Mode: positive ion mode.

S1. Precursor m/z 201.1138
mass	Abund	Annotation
79.055	6	C6H7+
80.061	4
81.069	38	C6H9+
109.065	65	C7H9O+ (loss of C3H8O3)
131.036	4
141.091	100	C8H13O2+ (loss of C2H4O2)
169.087	82	C9H13O3+ (loss of CH4O)
170.090	6
180.062	4
187.097	22	C9H15O4+ (loss of CH2)
Assignment: Likely formula C10H16O4 ([M+H]+, ion C10H17O4+). Confidence 0.72. tR 4.5 min.
Structure candidates for C10H16O4 [M+H]+, most likely first: dimethyl cyclohexanedicarboxylate, COC(=O)C1CCC(C(=O)OC)CC1 (0.22); dimethyl 2-methyl-5-methylidenehexanedioate, C=C(CCC(C)C(=O)OC)C(=O)OC (0.06); something else (0.72)

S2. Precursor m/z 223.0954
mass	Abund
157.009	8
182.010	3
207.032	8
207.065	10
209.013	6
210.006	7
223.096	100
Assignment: Likely siloxane background ion. A better scan would help confirm this. Confidence 0.93. tR 4.7 min.

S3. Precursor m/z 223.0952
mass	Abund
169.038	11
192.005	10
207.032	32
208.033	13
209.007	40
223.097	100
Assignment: Likely siloxane background ion. A better scan would help confirm this. Confidence 0.93. tR 4.7 min.

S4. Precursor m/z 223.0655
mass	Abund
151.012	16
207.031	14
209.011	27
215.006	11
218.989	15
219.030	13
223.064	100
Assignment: Likely siloxane background ion. A better scan would help confirm this. Confidence 0.93. tR 4.8 min.

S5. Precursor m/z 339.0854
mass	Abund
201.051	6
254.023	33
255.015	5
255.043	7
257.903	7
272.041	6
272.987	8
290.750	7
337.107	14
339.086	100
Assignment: Composition C17H16NaO6+; not identified further. A better scan would help confirm this. tR 5.1 min.

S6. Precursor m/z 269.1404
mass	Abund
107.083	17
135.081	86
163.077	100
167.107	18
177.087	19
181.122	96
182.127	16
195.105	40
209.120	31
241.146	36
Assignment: Composition C14H21O5+; not identified further. A better scan would help confirm this. Some main peaks are unassigned, so the spectrum may be mixed. tR 5.7 min.

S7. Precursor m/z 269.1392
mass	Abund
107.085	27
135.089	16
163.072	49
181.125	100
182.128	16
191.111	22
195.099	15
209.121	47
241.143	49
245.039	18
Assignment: Composition C14H21O5+; not identified further. A better scan would help confirm this. Some main peaks are unassigned, so the spectrum may be mixed. tR 5.7 min.

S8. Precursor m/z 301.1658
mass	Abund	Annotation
107.085	47	C8H11+
135.078	64
163.077	78
167.104	17
181.122	80	C11H17O2+
209.119	35
241.142	100	C13H21O4+ (loss of C2H4O2)
242.145	14
243.151	19
269.137	59	C14H21O5+ (loss of CH4O)
Assignment: Ion formula probably C15H25O6+. Another ion of the same compound would help confirm this. Confidence 0.62. tR 5.8 min.

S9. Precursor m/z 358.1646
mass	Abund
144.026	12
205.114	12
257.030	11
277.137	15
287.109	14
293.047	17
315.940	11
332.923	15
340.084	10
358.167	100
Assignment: Ion formula probably C20H24NO5+. tR 6.3 min.

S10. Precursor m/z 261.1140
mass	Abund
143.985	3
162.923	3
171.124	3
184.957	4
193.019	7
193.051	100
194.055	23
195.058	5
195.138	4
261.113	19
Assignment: Composition C15H17O4+; not identified further. A better scan would help confirm this. tR 6.6 min.

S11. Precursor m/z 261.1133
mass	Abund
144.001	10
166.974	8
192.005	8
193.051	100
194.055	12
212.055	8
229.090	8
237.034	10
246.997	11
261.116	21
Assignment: Composition C15H17O4+; not identified further. A better scan would help confirm this. tR 6.6 min.

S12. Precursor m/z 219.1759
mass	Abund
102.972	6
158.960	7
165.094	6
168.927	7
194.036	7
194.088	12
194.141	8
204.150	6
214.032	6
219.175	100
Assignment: Ion formula probably C15H23O+. A better scan would help confirm this. tR 7.6 min.

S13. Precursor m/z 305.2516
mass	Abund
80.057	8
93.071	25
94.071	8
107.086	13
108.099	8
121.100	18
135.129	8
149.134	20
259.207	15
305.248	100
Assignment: Not annotated. tR 8.7 min.

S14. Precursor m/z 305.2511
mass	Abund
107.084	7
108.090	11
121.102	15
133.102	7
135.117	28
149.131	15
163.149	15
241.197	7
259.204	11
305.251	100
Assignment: Not annotated. tR 8.7 min.

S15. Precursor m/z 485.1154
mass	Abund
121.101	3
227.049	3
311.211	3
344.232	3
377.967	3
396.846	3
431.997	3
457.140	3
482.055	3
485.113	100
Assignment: Ion formula probably C23H21F3N2NaO3S+. Another ion of the same compound would help confirm this. tR 9.2 min.

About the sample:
Source: Citrus medica
MS platform: maXis 4G
Study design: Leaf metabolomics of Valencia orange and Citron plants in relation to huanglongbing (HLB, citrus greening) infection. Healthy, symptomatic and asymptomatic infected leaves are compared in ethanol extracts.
Extract: ethanol
Material: leaf
Strain: Citron
Data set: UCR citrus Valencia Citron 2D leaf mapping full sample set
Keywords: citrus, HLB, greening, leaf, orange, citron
